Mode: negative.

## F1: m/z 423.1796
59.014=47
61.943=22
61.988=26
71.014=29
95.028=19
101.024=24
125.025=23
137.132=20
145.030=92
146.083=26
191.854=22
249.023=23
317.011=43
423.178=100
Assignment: Small ions: 146.083 C6H12NO3-, 125.025 C6H5O3-, 101.024 C4H5O3-, 71.014 C3H3O2-, 59.014 C2H3O2-. Formula: undetermined. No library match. CE 27.5.

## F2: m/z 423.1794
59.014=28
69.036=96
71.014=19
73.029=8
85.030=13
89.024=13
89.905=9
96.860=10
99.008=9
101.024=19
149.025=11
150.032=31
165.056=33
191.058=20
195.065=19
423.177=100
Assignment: Small ions: 101.024 C4H5O3-, 89.024 C3H5O3-, 85.030 C4H5O2-, 73.029 C3H5O2-, 71.014 C3H3O2-, 59.014 C2H3O2-. Formula: undetermined. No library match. CE 27.5.

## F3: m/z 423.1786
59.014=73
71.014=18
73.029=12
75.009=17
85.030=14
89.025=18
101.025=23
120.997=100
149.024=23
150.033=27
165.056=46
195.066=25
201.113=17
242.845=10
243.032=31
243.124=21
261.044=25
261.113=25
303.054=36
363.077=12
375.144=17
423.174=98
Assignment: Small ions: 149.024 C8H5O3-, 101.025 C4H5O3-, 89.025 C3H5O3-, 85.030 C4H5O2-, 75.009 C2H3O3-, 73.029 C3H5O2-, 71.014 C3H3O2-, 59.014 C2H3O2-. Formula: undetermined. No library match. CE 27.5.

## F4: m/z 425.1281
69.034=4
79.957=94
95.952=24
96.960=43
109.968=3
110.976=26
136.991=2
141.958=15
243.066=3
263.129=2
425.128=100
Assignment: Formula candidates: C20H25O8S-, score 0.70. Top candidate: [M-H]- of C20H26O8S. Under C20H25O8S-: peaks explained: 110.976 CH3O4S-, 96.960 HO4S-, 69.034 C4H5O-. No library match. CE 27.5.

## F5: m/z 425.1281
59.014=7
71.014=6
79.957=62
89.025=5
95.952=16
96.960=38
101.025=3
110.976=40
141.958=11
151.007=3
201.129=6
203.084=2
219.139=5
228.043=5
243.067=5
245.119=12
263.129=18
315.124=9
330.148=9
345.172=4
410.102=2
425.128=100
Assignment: Formula candidates: C20H25O8S-, score 0.75. Top candidate: [M-H]- of C20H26O8S. Under C20H25O8S-: peaks explained: 345.172 C20H25O5-, 315.124 C18H19O5-, 263.129 C15H19O4-, 245.119 C15H17O3-, 243.067 C14H11O4-, 219.139 C14H19O2-, 201.129 C14H17O-, 151.007 C4H7O4S-, 110.976 CH3O4S-, 101.025 C4H5O3-, 96.960 HO4S-, 89.025 C3H5O3-, 71.014 C3H3O2-, 59.014 C2H3O2-. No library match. CE 27.5.

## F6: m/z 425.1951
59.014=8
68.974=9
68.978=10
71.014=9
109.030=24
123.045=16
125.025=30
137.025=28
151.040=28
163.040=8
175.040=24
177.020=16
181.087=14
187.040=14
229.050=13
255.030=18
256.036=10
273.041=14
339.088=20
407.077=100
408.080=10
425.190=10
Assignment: Small ions: 125.025 C6H5O3-, 123.045 C7H7O2-, 109.030 C6H5O2-, 71.014 C3H3O2-, 59.014 C2H3O2-. Formula: undetermined. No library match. CE 27.5.

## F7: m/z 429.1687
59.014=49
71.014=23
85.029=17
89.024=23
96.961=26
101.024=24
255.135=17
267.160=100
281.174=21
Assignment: Small ions: 101.024 C4H5O3-, 89.024 C3H5O3-, 85.029 C4H5O2-, 71.014 C3H3O2-, 59.014 C2H3O2-. Formula: undetermined. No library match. CE 27.5.

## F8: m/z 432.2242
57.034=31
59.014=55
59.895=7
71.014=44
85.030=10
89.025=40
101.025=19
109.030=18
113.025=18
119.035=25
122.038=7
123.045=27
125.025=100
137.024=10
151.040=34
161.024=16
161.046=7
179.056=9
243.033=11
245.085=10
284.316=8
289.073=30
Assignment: Small ions: 161.046 C6H9O5-, 125.025 C6H5O3-, 123.045 C7H7O2-, 119.035 C4H7O4-, 113.025 C5H5O3-, 109.030 C6H5O2-, 101.025 C4H5O3-, 89.025 C3H5O3-, 85.030 C4H5O2-, 71.014 C3H3O2-, 59.014 C2H3O2-, 57.034 C3H5O-. Formula: undetermined. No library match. CE 27.5.

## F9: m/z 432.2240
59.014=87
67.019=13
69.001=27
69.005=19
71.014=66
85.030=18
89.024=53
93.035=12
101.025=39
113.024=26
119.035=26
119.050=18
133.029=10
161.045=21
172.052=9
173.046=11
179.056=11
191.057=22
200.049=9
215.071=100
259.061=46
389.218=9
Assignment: Tentative composition C20H34NO9-. (p = 0.84). CE 27.5.
Fragment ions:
  59.014 C2H3O2-
  67.019 C4H3O-
  71.014 C3H3O2-
  85.030 C4H5O2-
  89.024 C3H5O3-
  93.035 C6H5O-
  101.025 C4H5O3-
  113.024 C5H5O3-
  119.035 C4H7O4-
  119.050 C8H7O-
  133.029 C8H5O2-
  161.045 C6H9O5-
  173.046 C7H9O5-
  179.056 C6H11O6-
  191.057 C7H11O6-
  215.071 C13H11O3-
  389.218 C19H33O8- (loss of HNCO)

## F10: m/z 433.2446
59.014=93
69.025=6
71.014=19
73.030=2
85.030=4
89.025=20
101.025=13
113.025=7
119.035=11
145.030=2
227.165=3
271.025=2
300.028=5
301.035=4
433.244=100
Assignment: Ion C21H37O9-, likely [M-H]- of C21H38O9; structure open. (p = 0.86). CE 27.5.
Fragment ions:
  59.014 C2H3O2-
  71.014 C3H3O2-
  85.030 C4H5O2-
  89.025 C3H5O3-
  101.025 C4H5O3-
  113.025 C5H5O3-
  119.035 C4H7O4-
  433.244 C21H37O9- (precursor)

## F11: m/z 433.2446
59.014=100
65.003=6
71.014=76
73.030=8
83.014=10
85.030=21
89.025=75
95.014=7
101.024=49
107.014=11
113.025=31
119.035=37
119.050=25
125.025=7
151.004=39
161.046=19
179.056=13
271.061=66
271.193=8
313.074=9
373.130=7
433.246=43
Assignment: Formula candidates: C21H37O9-, score 0.82. Under C21H37O9-: main product ions: 271.193 C15H27O4-, 179.056 C6H11O6-, 161.046 C6H9O5-, 125.025 C6H5O3-, 119.050 C8H7O-, 119.035 C4H7O4-, 113.025 C5H5O3-, 101.024 C4H5O3-, 95.014 C5H3O2-, 89.025 C3H5O3-, 85.030 C4H5O2-, 83.014 C4H3O2-, 73.030 C3H5O2-, 71.014 C3H3O2-, 65.003 C4HO-, 59.014 C2H3O2-. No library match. CE 27.5.

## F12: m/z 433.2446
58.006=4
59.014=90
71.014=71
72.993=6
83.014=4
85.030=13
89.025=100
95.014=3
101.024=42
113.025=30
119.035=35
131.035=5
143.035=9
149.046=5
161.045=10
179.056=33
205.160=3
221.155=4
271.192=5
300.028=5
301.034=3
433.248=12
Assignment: Ion C21H37O9-, likely [M-H]- of C21H38O9; structure open. (p = 0.88). CE 27.5.
Fragment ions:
  59.014 C2H3O2-
  71.014 C3H3O2-
  72.993 C2HO3-
  83.014 C4H3O2-
  85.030 C4H5O2-
  89.025 C3H5O3-
  101.024 C4H5O3-
  113.025 C5H5O3-
  119.035 C4H7O4-
  131.035 C5H7O4-
  143.035 C6H7O4-
  149.046 C5H9O5-
  161.045 C6H9O5-
  179.056 C6H11O6-
  271.192 C15H27O4-
  433.248 C21H37O9- (precursor)

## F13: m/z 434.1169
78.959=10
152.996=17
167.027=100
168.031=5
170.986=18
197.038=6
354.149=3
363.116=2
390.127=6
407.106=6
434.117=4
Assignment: Tentative composition C25H21ClNO4-. (p = 0.58). CE 27.5.
Fragment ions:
  78.959 CClO2-
  152.996 C4H6ClO4-
  167.027 C9H8ClO-
  170.986 C7H4ClO3-
  197.038 C10H10ClO2-
  390.127 C24H21ClNO2- (loss of CO2)
  407.106 C24H20ClO4- (loss of HCN)
  434.117 C25H21ClNO4- (precursor)

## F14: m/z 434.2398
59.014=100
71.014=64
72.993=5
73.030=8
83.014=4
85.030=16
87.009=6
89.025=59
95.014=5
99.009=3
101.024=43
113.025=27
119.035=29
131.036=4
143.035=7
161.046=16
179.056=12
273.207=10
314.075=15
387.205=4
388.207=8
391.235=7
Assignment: Tentative composition C20H36NO9-. (p = 0.79). CE 27.5.
Fragment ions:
  59.014 C2H3O2-
  71.014 C3H3O2-
  72.993 C2HO3-
  73.030 C3H5O2-
  83.014 C4H3O2-
  85.030 C4H5O2-
  87.009 C3H3O3-
  89.025 C3H5O3-
  95.014 C5H3O2-
  101.024 C4H5O3-
  113.025 C5H5O3-
  119.035 C4H7O4-
  143.035 C6H7O4-
  161.046 C6H9O5-
  179.056 C6H11O6-
  273.207 C15H29O4-
  391.235 C19H35O8- (loss of HNCO)

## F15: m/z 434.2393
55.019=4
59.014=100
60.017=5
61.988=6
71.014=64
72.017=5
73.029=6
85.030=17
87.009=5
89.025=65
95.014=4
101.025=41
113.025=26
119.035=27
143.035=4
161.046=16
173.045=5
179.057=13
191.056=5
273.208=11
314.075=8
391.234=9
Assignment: Tentative composition C20H36NO9-. (p = 0.79). CE 27.5.
Fragment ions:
  55.019 C3H3O-
  59.014 C2H3O2-
  71.014 C3H3O2-
  73.029 C3H5O2-
  85.030 C4H5O2-
  87.009 C3H3O3-
  89.025 C3H5O3-
  95.014 C5H3O2-
  101.025 C4H5O3-
  113.025 C5H5O3-
  119.035 C4H7O4-
  143.035 C6H7O4-
  161.046 C6H9O5-
  179.057 C6H11O6-
  191.056 C7H11O6-
  273.208 C15H29O4-
  391.234 C19H35O8- (loss of HNCO)

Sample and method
Species named by the depositors: Schisandra chinensis
Instrument: Q Exactive
Data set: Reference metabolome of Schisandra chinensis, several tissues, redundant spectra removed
